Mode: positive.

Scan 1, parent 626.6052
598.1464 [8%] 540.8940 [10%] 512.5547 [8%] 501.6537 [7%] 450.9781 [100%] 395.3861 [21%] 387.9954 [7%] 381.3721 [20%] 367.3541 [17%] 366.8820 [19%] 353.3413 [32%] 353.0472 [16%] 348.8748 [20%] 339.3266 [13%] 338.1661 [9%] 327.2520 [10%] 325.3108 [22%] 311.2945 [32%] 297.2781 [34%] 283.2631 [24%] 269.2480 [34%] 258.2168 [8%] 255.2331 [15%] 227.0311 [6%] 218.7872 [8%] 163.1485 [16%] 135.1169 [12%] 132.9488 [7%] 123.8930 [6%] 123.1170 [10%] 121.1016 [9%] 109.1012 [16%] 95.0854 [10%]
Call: Tentative composition C39H80NO4+. RT = 4103 s.
Peak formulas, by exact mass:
- 95.0854 = C7H11+
- 109.1012 = C8H13+
- 121.1016 = C9H13+
- 123.1170 = C9H15+
- 135.1169 = C10H15+
- 163.1485 = C12H19+
- 255.2331 = C16H31O2+
- 269.2480 = C17H33O2+
- 283.2631 = C18H35O2+
- 297.2781 = C19H37O2+
- 311.2945 = C20H39O2+
- 325.3108 = C21H41O2+
- 327.2520 = C19H35O4+
- 339.3266 = C22H43O2+
- 353.3413 = C23H45O2+
- 381.3721 = C25H49O2+

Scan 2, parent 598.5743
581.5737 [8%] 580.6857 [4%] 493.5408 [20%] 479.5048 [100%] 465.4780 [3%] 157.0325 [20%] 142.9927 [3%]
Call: Tentative composition C37H76NO4+. This scan alone may not settle the call. RT = 4071 s

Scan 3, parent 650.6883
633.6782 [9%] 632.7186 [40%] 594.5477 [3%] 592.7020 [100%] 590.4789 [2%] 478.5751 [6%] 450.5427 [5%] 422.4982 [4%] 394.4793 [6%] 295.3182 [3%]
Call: Reads as inorganic or metal-containing ion. RT = 4100 s

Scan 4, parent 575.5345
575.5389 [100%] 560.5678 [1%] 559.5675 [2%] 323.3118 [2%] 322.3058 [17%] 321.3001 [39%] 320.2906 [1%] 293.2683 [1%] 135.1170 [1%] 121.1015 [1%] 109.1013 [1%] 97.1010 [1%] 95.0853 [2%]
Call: Tentative composition C36H72NaO3+. Another ion of the same compound would help confirm this. RT = 4047 s

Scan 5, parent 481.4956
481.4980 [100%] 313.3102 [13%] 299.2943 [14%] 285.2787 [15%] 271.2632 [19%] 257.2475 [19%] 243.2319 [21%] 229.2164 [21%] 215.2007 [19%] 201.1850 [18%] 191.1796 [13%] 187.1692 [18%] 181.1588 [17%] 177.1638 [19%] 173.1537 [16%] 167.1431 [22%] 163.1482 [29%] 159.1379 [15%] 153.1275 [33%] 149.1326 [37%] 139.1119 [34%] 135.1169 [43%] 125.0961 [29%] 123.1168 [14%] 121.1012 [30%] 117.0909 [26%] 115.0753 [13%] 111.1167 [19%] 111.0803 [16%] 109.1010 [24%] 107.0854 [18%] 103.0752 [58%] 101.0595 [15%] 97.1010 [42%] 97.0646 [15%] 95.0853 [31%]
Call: [M+H]+ of C32H64O2; a weak lead is Methyl hentriacontanoate, CCCCCCCCCCCCCCCCCCCCCCCCCCCCCCC(=O)OC or something close to it. RT = 4045 s.
Peak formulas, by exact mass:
- 95.0853 = C7H11+
- 97.0646 = C6H9O+
- 97.1010 = C7H13+
- 101.0595 = C5H9O2+
- 103.0752 = C5H11O2+
- 107.0854 = C8H11+
- 109.1010 = C8H13+
- 111.0803 = C7H11O+
- 111.1167 = C8H15+
- 115.0753 = C6H11O2+
- 117.0909 = C6H13O2+
- 121.1012 = C9H13+
- 123.1168 = C9H15+
- 125.0961 = C8H13O+
- 135.1169 = C10H15+
- 139.1119 = C9H15O+
- 149.1326 = C11H17+
- 153.1275 = C10H17O+
- 159.1379 = C9H19O2+
- 163.1482 = C12H19+
- 167.1431 = C11H19O+
- 173.1537 = C10H21O2+
- 177.1638 = C13H21+
- 181.1588 = C12H21O+
- 187.1692 = C11H23O2+
- 191.1796 = C14H23+
- 201.1850 = C12H25O2+
- 215.2007 = C13H27O2+
- 229.2164 = C14H29O2+
- 243.2319 = C15H31O2+
- 257.2475 = C16H33O2+
- 271.2632 = C17H35O2+
- 285.2787 = C18H37O2+
- 299.2943 = C19H39O2+
- 313.3102 = C20H41O2+
- 481.4980 = C32H65O2+ precursor
Possible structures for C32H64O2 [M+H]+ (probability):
- Methyl hentriacontanoate, CCCCCCCCCCCCCCCCCCCCCCCCCCCCCCC(=O)OC: 21%
- ethyl triacontanoate, CCCCCCCCCCCCCCCCCCCCCCCCCCCCCC(=O)OCC: 5%
- hexyl hexacosanoate, CCCCCCCCCCCCCCCCCCCCCCCCCC(=O)OCCCCCC: 4%
- other: 70%

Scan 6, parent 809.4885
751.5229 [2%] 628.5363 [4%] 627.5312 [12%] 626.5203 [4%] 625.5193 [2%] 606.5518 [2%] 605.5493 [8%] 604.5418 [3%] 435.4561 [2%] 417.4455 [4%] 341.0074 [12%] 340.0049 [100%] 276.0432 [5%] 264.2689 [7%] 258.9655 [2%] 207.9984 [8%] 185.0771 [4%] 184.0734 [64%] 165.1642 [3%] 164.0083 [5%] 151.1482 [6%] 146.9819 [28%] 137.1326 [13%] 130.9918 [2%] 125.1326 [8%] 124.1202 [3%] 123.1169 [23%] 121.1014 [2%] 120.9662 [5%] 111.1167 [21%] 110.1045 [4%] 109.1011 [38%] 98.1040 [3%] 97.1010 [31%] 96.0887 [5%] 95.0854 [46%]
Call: By mass alone: 151.1482 C11H19+, 137.1326 C10H17+, 125.1326 C9H17+, 123.1169 C9H15+, 111.1167 C8H15+, 109.1011 C8H13+, 97.1010 C7H13+, 95.0854 C7H11+. RT = 4037 s

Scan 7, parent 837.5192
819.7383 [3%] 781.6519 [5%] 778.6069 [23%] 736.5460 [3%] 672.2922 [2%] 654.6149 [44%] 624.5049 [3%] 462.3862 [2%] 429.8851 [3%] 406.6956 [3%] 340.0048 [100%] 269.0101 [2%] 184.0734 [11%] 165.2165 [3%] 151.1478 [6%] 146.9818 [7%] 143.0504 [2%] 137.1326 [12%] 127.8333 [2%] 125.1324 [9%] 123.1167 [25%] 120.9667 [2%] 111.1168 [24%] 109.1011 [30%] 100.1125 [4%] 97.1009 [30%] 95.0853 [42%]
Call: By mass alone: 151.1478 C11H19+, 137.1326 C10H17+, 125.1324 C9H17+, 123.1167 C9H15+, 111.1168 C8H15+, 109.1011 C8H13+, 97.1009 C7H13+, 95.0853 C7H11+. RT = 4110 s

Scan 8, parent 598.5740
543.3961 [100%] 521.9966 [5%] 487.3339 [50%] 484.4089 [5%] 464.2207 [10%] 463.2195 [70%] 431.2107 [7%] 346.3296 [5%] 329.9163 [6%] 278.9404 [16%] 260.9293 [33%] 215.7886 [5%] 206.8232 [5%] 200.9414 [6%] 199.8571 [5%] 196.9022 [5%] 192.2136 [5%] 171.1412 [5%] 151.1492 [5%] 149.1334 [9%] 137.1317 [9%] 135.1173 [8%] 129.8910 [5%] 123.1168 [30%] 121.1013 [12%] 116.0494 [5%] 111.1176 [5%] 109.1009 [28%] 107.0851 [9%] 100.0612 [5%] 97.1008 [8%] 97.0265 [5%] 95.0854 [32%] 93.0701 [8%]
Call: Tentative composition C37H76NO4+. This scan alone may not settle the call. Much of the strong signal is not assigned to this ion. RT = 4059 s

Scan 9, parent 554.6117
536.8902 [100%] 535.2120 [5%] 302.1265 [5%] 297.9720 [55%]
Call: Reads as inorganic or metal-containing ion. RT = 4040 s

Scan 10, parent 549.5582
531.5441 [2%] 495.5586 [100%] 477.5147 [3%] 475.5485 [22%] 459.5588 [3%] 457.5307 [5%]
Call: Tentative composition C37H73O2+. This scan alone may not settle the call. Much of the strong signal is not assigned to this ion. RT = 4093 s

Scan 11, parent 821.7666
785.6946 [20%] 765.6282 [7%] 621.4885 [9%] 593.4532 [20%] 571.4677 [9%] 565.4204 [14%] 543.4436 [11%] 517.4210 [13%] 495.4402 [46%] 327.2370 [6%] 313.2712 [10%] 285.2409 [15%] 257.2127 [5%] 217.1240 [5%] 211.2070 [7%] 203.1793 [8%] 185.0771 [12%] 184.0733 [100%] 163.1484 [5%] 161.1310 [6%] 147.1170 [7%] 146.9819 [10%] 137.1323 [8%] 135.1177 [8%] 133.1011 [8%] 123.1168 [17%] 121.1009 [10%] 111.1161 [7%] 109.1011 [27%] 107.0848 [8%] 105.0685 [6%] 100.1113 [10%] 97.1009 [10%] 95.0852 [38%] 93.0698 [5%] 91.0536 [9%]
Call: By mass alone: 147.1170 C11H15+, 137.1323 C10H17+, 133.1011 C10H13+, 123.1168 C9H15+, 121.1009 C9H13+, 109.1011 C8H13+, 97.1009 C7H13+, 95.0852 C7H11+, 93.0698 C7H9+, 91.0536 C7H7+. RT = 4114 s

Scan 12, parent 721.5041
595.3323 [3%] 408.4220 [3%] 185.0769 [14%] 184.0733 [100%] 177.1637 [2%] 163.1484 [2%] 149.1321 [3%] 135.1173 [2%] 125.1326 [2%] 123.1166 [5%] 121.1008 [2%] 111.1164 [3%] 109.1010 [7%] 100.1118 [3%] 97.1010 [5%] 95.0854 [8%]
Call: By mass alone: 123.1166 C9H15+, 109.1010 C8H13+, 95.0854 C7H11+. RT = 4113 s

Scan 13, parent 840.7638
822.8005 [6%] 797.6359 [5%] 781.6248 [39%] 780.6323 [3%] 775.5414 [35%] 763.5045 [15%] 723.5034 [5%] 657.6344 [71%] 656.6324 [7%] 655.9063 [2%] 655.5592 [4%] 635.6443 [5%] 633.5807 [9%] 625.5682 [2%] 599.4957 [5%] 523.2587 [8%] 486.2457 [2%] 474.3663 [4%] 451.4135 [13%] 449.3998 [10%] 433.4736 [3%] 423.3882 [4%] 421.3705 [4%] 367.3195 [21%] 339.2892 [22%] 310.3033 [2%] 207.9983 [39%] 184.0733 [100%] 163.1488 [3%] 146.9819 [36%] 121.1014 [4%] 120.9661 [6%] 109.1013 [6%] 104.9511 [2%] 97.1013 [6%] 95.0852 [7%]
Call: By mass alone: 109.1013 C8H13+, 97.1013 C7H13+, 95.0852 C7H11+. RT = 4033 s

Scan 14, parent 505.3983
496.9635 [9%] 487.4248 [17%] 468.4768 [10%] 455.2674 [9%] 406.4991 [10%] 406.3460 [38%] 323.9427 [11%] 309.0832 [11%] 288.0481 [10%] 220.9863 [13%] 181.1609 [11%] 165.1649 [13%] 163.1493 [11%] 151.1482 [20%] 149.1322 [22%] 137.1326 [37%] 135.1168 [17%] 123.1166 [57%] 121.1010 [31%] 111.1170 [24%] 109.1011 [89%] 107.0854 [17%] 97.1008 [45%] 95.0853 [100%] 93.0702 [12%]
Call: Candidate ion formulas, none certain: C30H53N2O4+ (76% of fragment height). Top candidate: [M+H]+ of C30H52N2O4. If C30H53N2O4+: fragments: 406.3460 C29H44N+, 151.1482 C11H19+, 149.1322 C11H17+, 137.1326 C10H17+, 135.1168 C10H15+, 123.1166 C9H15+, 121.1010 C9H13+, 111.1170 C8H15+, 109.1011 C8H13+, 107.0854 C8H11+, 97.1008 C7H13+, 95.0853 C7H11+, 93.0702 C7H9+. RT = 4087 s

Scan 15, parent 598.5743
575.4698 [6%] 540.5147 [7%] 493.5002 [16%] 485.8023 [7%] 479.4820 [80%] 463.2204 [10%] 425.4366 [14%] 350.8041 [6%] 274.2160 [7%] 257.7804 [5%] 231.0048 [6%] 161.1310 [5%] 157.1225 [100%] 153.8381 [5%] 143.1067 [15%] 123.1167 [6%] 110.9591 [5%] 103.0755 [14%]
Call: Tentative composition C37H76NO4+. RT = 4070 s.
Peak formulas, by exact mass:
- 103.0755 = C5H11O2+
- 123.1167 = C9H15+
- 143.1067 = C8H15O2+
- 157.1225 = C9H17O2+
- 425.4366 = C28H57O2+
- 479.4820 = C32H63O2+
- 493.5002 = C33H65O2+

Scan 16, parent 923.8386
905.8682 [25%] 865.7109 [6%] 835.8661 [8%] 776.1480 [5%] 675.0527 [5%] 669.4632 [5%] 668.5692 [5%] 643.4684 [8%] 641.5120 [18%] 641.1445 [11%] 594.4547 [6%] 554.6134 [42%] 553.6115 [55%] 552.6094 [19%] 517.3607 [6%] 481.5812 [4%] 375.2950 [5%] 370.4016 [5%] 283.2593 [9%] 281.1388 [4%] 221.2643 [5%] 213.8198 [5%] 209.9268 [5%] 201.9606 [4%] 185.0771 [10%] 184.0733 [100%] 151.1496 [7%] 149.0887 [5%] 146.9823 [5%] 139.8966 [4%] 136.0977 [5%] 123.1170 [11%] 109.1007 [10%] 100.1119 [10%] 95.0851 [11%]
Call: By mass alone: 123.1170 C9H15+, 109.1007 C8H13+, 100.1119 C6H14N+, 95.0851 C7H11+. RT = 4106 s

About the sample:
Species: Homo sapiens
MS platform: LTQ Orbitrap Velos
Run details: treatment: MERS-CoV delta35 mutant infection; material: Calu-3 2B4 cells; method: lipidomics, positive mode; time: 18 hours
Data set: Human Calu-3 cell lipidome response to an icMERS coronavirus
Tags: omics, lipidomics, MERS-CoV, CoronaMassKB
